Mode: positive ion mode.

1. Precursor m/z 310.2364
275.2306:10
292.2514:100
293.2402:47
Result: Ion formula C18H32NO3+; adduct and structure open. A better scan would help confirm this. Much of the strong signal is not assigned to this ion. RT = 8.1 min

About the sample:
Sample origin: Homo sapiens
Mass spectrometer: LTQ Orbitrap Velos
Sample metadata: method: lipidomics, positive mode; treatment: MERS-CoV delta16 mutant infection; material: Calu-3 2B4 cells; time: 18 hours
Title: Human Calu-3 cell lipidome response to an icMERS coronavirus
